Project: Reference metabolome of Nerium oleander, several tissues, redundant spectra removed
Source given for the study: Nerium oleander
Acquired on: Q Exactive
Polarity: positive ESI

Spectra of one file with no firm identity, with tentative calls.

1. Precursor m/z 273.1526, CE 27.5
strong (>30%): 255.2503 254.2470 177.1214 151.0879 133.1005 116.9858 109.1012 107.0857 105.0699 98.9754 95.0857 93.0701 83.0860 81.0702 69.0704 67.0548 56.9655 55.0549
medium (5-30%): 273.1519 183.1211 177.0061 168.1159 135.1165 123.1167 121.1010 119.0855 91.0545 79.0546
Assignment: Small ions: 135.1165 C10H15+, 123.1167 C9H15+, 121.1010 C9H13+, 109.1012 C8H13+, 107.0857 C8H11+, 95.0857 C7H11+, 93.0701 C7H9+, 83.0860 C6H11+, 81.0702 C6H9+, 79.0546 C6H7+, 69.0704 C5H9+.

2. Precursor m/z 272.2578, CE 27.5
strong (>30%): 272.2575 [precursor] 254.2468 [C16H32NO+ (loss of H2O)] 109.1010 [C8H13+] 95.0856 [C7H11+] 81.0702 [C6H9+] 70.0656 [C4H8N+] 67.0548 [C5H7+]
medium (5-30%): 236.2369 [C16H30N+ (loss of 2 H2O)] 123.1166 [C9H15+] 107.0857 [C8H11+] 93.0702 [C7H9+] 84.0810 [C5H10N+] 83.0859 [C6H11+] 79.0546 [C6H7+] 69.0704 [C5H9+] 56.0501 [C3H6N+] 55.0549 [C4H7+]
weak (<5%): 254.2717 179.0060 135.1163 121.1010 [C9H13+] 97.1010 91.0545 85.0649 72.0811 [C4H10N+] 57.0705 [C4H9+] 57.0342 [C3H5O+]
Assignment: C16H34NO2+; most likely C16H33NO2 as [M+H]+. No structure assigned. Confidence 0.84.
Structure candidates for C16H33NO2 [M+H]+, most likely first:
CCC(O)CCCCCCCC1CCC(O)C(C)N1 (in silico) (0.09)
CC(O)CCCCCCCCC1CCC(O)C(C)N1 (in silico) (0.05)
something else (0.86)

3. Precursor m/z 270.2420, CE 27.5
strong (>30%): 270.2418 [precursor] 252.2310 [C16H30NO+ (loss of H2O)] 107.0856 [C8H11+] 105.0700 [C8H9+] 98.9754 95.0857 [C7H11+] 93.0700 [C7H9+] 91.0545 [C7H7+] 81.0702 [C6H9+] 79.0546 [C6H7+] 70.0656 [C4H8N+] 67.0548 [C5H7+] 55.0549 [C4H7+]
medium (5-30%): 234.2208 [C16H28N+ (loss of 2 H2O)] 177.0068 158.9956 147.1163 [C11H15+] 135.1164 [C10H15+] 133.1004 [C10H13+] 121.1011 [C9H13+] 119.0854 [C9H11+] 116.9858 109.1011 [C8H13+] 84.0810 [C5H10N+] 83.0858 [C6H11+] 69.0703 [C5H9+] 57.0341 [C3H5O+] 56.0501 [C3H6N+]
Assignment: C16H32NO2+; most likely C16H31NO2 as [M+H]+. No structure assigned. Confidence 0.72.

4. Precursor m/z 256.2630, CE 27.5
strong (>30%): 256.2627 [precursor] 238.2522 [C16H32N+ (loss of H2O)] 72.0813 [C4H10N+]
medium (5-30%): 98.0968 [C6H12N+] 95.0857 [C7H11+] 85.0889 83.0860 [C6H11+] 81.0704 [C6H9+] 69.0705 [C5H9+] 67.0549 [C5H7+] 57.0342 [C3H5O+] 55.0550 [C4H7+]
weak (<5%): 139.0179 109.1009 [C8H13+] 97.1013 84.0813 [C5H10N+] 70.0656 58.0658 [C3H8N+]
Assignment: C16H34NO+; most likely C16H33NO as [M+H]+. No structure assigned. Confidence 0.79.
Structure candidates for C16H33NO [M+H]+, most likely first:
C=CCCCCCCCCCC(O)C(C)N(C)C (in silico) (0.08)
something else (0.92)

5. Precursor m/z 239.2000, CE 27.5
strong (>30%): 135.1164 [C10H15+] 119.0854 [C9H11+] 109.1012 [C8H13+] 107.0856 [C8H11+] 105.0701 [C8H9+] 95.0858 [C7H11+] 93.0701 [C7H9+] 81.0703 [C6H9+] 69.0705 [C5H9+]
medium (5-30%): 239.2000 [precursor] 221.1897 [C15H25O+ (loss of H2O)] 203.1792 [C15H23+ (loss of 2 H2O)] 198.1843 161.1320 [C12H17+ (loss of C3H10O2)] 149.1324 [C11H17+ (loss of C4H10O2)] 147.1161 137.1319 [C10H17+] 133.1010 123.1168 [C9H15+] 121.1008 [C9H13+] 111.1167 [C8H15+] 91.0544 [C7H7+] 83.0859 [C6H11+] 79.0546 [C6H7+] 71.0497 [C4H7O+] 67.0548 [C5H7+] 57.0705 [C4H9+] 55.0550 [C4H7+]
Assignment: C15H27O2+; most likely C15H26O2 as [M+H]+. No structure assigned. Confidence 0.74.

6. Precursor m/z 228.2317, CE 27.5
strong (>30%): 210.2211 [C14H28N+ (loss of H2O)] 109.1012 [C8H13+] 95.0857 [C7H11+] 81.0703 [C6H9+] 70.0657 [C4H8N+] 69.0704 [C5H9+] 67.0548 [C5H7+] 55.0550 [C4H7+]
medium (5-30%): 228.2316 [precursor] 193.1578 175.1474 133.1009 123.1169 [C9H15+] 97.1013 [C7H13+] 93.0700 [C7H9+] 84.0811 [C5H10N+] 83.0859 [C6H11+] 79.0546 [C6H7+] 57.0705 [C4H9+] 57.0342 [C3H5O+]
weak (<5%): 128.1430 119.0853 114.1278 [C7H16N+] 97.0652 91.0544 85.0652 71.0495 58.0658
Assignment: C14H30NO+; most likely C14H29NO as [M+H]+. No structure assigned. Confidence 0.80.

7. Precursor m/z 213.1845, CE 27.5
strong (>30%): 177.1632 [C13H21+ (loss of 2 H2O)] 121.1010 107.0856 [C8H11+] 95.0857 [C7H11+] 81.0703 [C6H9+] 69.0704 [C5H9+]
medium (5-30%): 213.1839 [precursor] 195.1736 [C13H23O+ (loss of H2O)] 149.1318 [C11H17+ (loss of C2H8O2)] 137.1323 [C10H17+ (loss of C3H8O2)] 135.1167 [C10H15+ (loss of C3H10O2)] 125.0964 [C8H13O+ (loss of C5H12O)] 111.0805 [C7H11O+] 109.1012 [C8H13+] 105.0697 [C8H9+] 99.0805 [C6H11O+] 97.1013 [C7H13+] 93.0700 [C7H9+] 85.0650 [C5H9O+] 83.0859 [C6H11+] 79.0546 [C6H7+] 71.0496 [C4H7O+] 67.0547 [C5H7+] 57.0705 [C4H9+] 55.0550 [C4H7+] 55.0185 [C3H3O+]
weak (<5%): 123.1164 113.0958
Assignment: C13H25O2+; most likely C13H24O2 as [M+H]+. No structure assigned. Confidence 0.90.

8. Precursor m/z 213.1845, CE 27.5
strong (>30%): 177.1632 [C13H21+ (loss of 2 H2O)] 121.1010 107.0856 [C8H11+] 99.0805 [C6H11O+] 95.0857 [C7H11+]
medium (5-30%): 213.1841 [precursor] 195.1739 [C13H23O+ (loss of H2O)] 137.1323 [C10H17+ (loss of C3H8O2)] 135.1165 [C10H15+ (loss of C3H10O2)] 125.0960 [C8H13O+ (loss of C5H12O)] 111.0804 [C7H11O+] 109.1013 [C8H13+] 105.0701 [C8H9+] 97.1013 [C7H13+] 93.0700 [C7H9+] 85.0652 [C5H9O+] 83.0859 [C6H11+] 81.0703 [C6H9+] 79.0546 [C6H7+] 71.0498 [C4H7O+] 69.0704 [C5H9+] 67.0548 [C5H7+] 55.0550 [C4H7+] 55.0186 [C3H3O+]
weak (<5%): 149.1321 [C11H17+ (loss of C2H8O2)] 113.0960 91.0544 57.0705 [C4H9+]
Assignment: C13H25O2+; most likely C13H24O2 as [M+H]+. No structure assigned. Confidence 0.90.

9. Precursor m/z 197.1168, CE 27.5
strong (>30%): 197.1167 [precursor] 179.1060 [C11H15O2+ (loss of H2O)] 173.9842 150.9684 135.1164 [C10H15+ (loss of CH2O3)] 133.1008 [C10H13+ (loss of CH2O2 + H2O)] 132.9578 107.0856 [C8H11+ (loss of C3H6O3)] 105.0700 [C8H9+ (loss of C3H8O3)] 70.9583
medium (5-30%): 179.1422 168.9786 161.0954 [C11H13O+ (loss of 2 H2O)] 155.9738 137.0593 [C8H9O2+ (loss of C3H8O)] 129.9949 121.0646 [C8H9O+ (loss of C3H8O2)] 119.0854 [C9H11+ (loss of C2H6O3)] 111.9842 109.1012 [C8H13+ (loss of C3H4O3)] 95.0856 [C7H11+] 95.0493 [C6H7O+] 93.0701 [C7H9+] 91.0545 [C7H7+] 81.0703 [C6H9+] 79.0545 [C6H7+] 72.9376 67.0547 [C5H7+]
Assignment: [M+H]+ of C11H16O3, probably Loliolide, CC1(C)CC(O)CC2(C)OC(=O)C=C12. Confidence 0.71.
Structure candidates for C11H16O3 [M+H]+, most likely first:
Loliolide, CC1(C)CC(O)CC2(C)OC(=O)C=C12 (0.71)
CC1C2CC(C1CO)C1C(=O)OCC21 (0.05)
something else (0.24)

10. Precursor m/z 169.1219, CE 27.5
strong (>30%): 105.0698 [C8H9+ (loss of C2H8O2)] 93.0700 [C7H9+ (loss of C3H8O2)] 81.0702 [C6H9+ (loss of C4H8O2)] 59.0498 [C3H7O+]
medium (5-30%): 169.1218 [precursor] 151.1113 [C10H15O+ (loss of H2O)] 133.1009 [C10H13+ (loss of 2 H2O)] 123.1166 [C9H15+ (loss of CH2O2)] 121.1010 [C9H13+ (loss of CH4O2)] 109.1012 [C8H13+ (loss of C2H4O2)] 109.0649 [C7H9O+ (loss of C3H8O)] 107.0855 [C8H11+ (loss of C2H6O2)] 95.0856 [C7H11+ (loss of C3H6O2)] 91.0544 [C7H7+ (loss of C3H10O2)] 87.0443 [C4H7O2+ (loss of C6H10)] 79.0545 [C6H7+ (loss of C4H10O2)] 71.0495 [C4H7O+ (loss of C6H10O)] 67.0548 [C5H7+] 55.0550 [C4H7+]
weak (<5%): 141.0543 126.0313 123.0801 111.0800 95.0492 85.0651 69.0703 57.0341 53.0392
Assignment: C10H17O2+; most likely C10H16O2 as [M+H]+. No structure assigned. Confidence 0.77.

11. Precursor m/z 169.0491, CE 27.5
strong (>30%): 169.0490 [precursor] 141.0542 [C7H9O3+ (loss of CO)] 126.0309 [C6H6O3+•] 111.0077 [C5H3O3+ (loss of C3H6O)]
weak (<5%): 98.0366 68.9977 [C3HO2+]
Assignment: Tentatively 2,6-Dimethoxyquinone, COC1=CC(=O)C=C(OC)C1=O (C8H8O4, [M+H]+). Class: Organooxygen compounds. Confidence 0.58.
Structure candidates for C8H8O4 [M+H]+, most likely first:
2,6-Dimethoxyquinone, COC1=CC(=O)C=C(OC)C1=O (0.58)
2,5-Dimethoxy-1,4-benzoquinone, COC1=CC(=O)C(OC)=CC1=O (0.14)
4,5-dimethoxycyclohexa-3,5-diene-1,2-dione, COC1=CC(=O)C(=O)C=C1OC (0.05)
3,5-dimethoxycyclohexa-3,5-diene-1,2-dione, COC1=CC(=O)C(=O)C(OC)=C1 (0.04)
something else (0.19)

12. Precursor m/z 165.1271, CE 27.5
strong (>30%): 147.1165 [C11H15+ (loss of H2O)] 142.0346 137.0291 119.0188 81.0703 [C6H9+ (loss of C5H8O)]
medium (5-30%): 165.1270 [precursor] 160.0448 121.1010 [C9H13+ (loss of C2H4O)] 119.0852 [C9H11+ (loss of C2H6O)] 107.0857 [C8H11+ (loss of C3H6O)] 105.0700 [C8H9+ (loss of C3H8O)] 101.0086 95.0856 [C7H11+ (loss of C4H6O)] 93.0701 [C7H9+ (loss of C4H8O)] 91.0545 [C7H7+ (loss of C4H10O)] 85.0288 83.0496 [C5H7O+ (loss of C6H10)] 79.0546 [C6H7+ (loss of C5H10O)] 69.0341 [C4H5O+ (loss of C7H12)] 67.0548 [C5H7+ (loss of C6H10O)] 57.0342 [C3H5O+] 55.0549 [C4H7+]
weak (<5%): 147.0439 111.0442 81.0338 [C5H5O+ (loss of C6H12)] 69.0704 61.0290 55.0185 [C3H3O+]
Assignment: The ion is C11H17O+. Confidence 1.00.
Structure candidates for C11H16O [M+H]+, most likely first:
undeca-2,5,8-trienal, CCC=CCC=CCC=CC=O (0.17)
something else (0.83)

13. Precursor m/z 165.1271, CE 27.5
strong (>30%): 165.1267 [precursor] 142.0346 137.0292 119.0853 [C9H11+ (loss of C2H6O)] 119.0187 107.0855 [C8H11+ (loss of C3H6O)] 105.0698 [C8H9+ (loss of C3H8O)] 95.0492 [C6H7O+ (loss of C5H10)] 81.0702 [C6H9+ (loss of C5H8O)] 79.0546 [C6H7+ (loss of C5H10O)] 69.0340 [C4H5O+ (loss of C7H12)]
medium (5-30%): 160.0450 147.1160 [C11H15+ (loss of H2O)] 147.0802 147.0436 123.1166 [C9H15+ (loss of C2H2O)] 123.0801 [C8H11O+ (loss of C3H6)] 119.0493 109.0648 [C7H9O+ (loss of C4H8)] 101.0085 95.0856 [C7H11+ (loss of C4H6O)] 93.0699 [C7H9+ (loss of C4H8O)] 91.0545 [C7H7+ (loss of C4H10O)] 85.0287 83.0495 [C5H7O+ (loss of C6H10)] 67.0547 [C5H7+ (loss of C6H10O)] 57.0341 [C3H5O+] 55.0550 [C4H7+]
Assignment: The ion is C11H17O+. Confidence 1.00.
Structure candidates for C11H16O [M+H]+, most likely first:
undeca-2,5,8-trienal, CCC=CCC=CCC=CC=O (0.17)
something else (0.83)

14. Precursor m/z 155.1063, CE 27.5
strong (>30%): 109.1012 [C8H13+ (loss of CH2O2)] 97.0649 [C6H9O+ (loss of C3H6O)] 72.9375 67.0548 [C5H7+ (loss of C4H8O2)]
medium (5-30%): 150.9681 137.0957 [C9H13O+ (loss of H2O)] 131.9737 113.9638 95.0856 [C7H11+ (loss of C2H4O2)] 95.0494 [C6H7O+ (loss of C3H8O)] 93.0701 [C7H9+ (loss of C2H6O2)] 91.0544 [C7H7+ (loss of C2H8O2)] 90.9479 81.0703 [C6H9+ (loss of C3H6O2)] 81.0337 [C5H5O+ (loss of C4H10O)] 79.0546 [C6H7+ (loss of C3H8O2)] 71.0496 [C4H7O+ (loss of C5H8O)] 69.0704 [C5H9+ (loss of C4H6O2)] 61.0289 [C2H5O2+ (loss of C7H10)] 55.0549 [C4H7+]
weak (<5%): 132.9585 111.0804 [C7H11O+ (loss of C2H4O)] 109.0648 85.0652 83.0495 70.9583 57.0341 55.0185
Assignment: C9H15O2+; most likely C9H14O2 as [M+H]+. No structure assigned. Confidence 0.79.
Structure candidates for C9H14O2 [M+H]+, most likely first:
non-7-ene-2,4-dione, CC=CCCC(=O)CC(C)=O (0.19)
4-methyloct-3-ene-2,7-dione, CC(=O)C=C(C)CCC(C)=O (0.11)
3-ethylideneheptane-2,6-dione, CC=C(CCC(C)=O)C(C)=O (0.08)
something else (0.62)

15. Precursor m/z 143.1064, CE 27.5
strong (>30%): 107.0856 [C8H11+ (loss of 2 H2O)] 88.0235 85.0651 [C5H9O+ (loss of C3H6O)] 71.0497 [C4H7O+ (loss of C4H8O)]
medium (5-30%): 143.1062 [precursor] 125.0959 [C8H13O+ (loss of H2O)] 97.1014 [C7H13+ (loss of CH2O2)] 97.0285 83.0859 [C6H11+ (loss of C2H4O2)] 83.0496 [C5H7O+ (loss of C3H8O)] 79.0182 73.0653 [C4H9O+ (loss of C4H6O)] 67.0548 [C5H7+ (loss of C3H8O2)] 57.0706 [C4H9+ (loss of C4H6O2)] 56.9655 55.0550 [C4H7+ (loss of C4H8O2)]
weak (<5%): 81.0700 79.0549 69.0703 69.0340 59.0499
Assignment: C8H15O2+; most likely C8H14O2 as [M+H]+. No structure assigned. Confidence 0.86.

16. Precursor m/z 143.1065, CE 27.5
strong (>30%): 107.0856 [C8H11+ (loss of 2 H2O)] 88.0234 85.0651 [C5H9O+ (loss of C3H6O)] 79.0182 71.0497 [C4H7O+ (loss of C4H8O)]
medium (5-30%): 143.1065 [precursor] 125.0958 [C8H13O+ (loss of H2O)] 97.1011 [C7H13+ (loss of CH2O2)] 97.0287 83.0858 [C6H11+ (loss of C2H4O2)] 83.0494 [C5H7O+ (loss of C3H8O)] 73.0652 [C4H9O+ (loss of C4H6O)] 69.0339 [C4H5O+ (loss of C4H10O)] 57.0706 [C4H9+ (loss of C4H6O2)] 56.9655 55.0550 [C4H7+ (loss of C4H8O2)]
weak (<5%): 81.0701 79.0545 69.0704 67.0548
Assignment: C8H15O2+; most likely C8H14O2 as [M+H]+. No structure assigned. Confidence 0.83.

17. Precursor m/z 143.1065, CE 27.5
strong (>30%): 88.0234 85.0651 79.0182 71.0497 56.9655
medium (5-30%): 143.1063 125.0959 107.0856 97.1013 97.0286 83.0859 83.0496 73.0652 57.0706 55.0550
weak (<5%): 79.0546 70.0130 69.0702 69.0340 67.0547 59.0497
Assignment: C8H15O2+; most likely C8H14O2 as [M+H]+. No structure assigned. Some main peaks are unassigned, so the spectrum may be mixed.

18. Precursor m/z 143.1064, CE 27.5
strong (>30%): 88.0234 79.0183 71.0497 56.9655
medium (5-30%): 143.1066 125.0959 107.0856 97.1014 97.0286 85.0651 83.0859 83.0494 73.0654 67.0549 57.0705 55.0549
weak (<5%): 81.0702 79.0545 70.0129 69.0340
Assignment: C8H15O2+; most likely C8H14O2 as [M+H]+. No structure assigned. Some main peaks are unassigned, so the spectrum may be mixed.

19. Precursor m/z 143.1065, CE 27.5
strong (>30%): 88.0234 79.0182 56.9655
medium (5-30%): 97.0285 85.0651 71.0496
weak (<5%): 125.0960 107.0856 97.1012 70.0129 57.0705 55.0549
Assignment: C8H15O2+; most likely C8H14O2 as [M+H]+. No structure assigned. Some main peaks are unassigned, so the spectrum may be mixed.
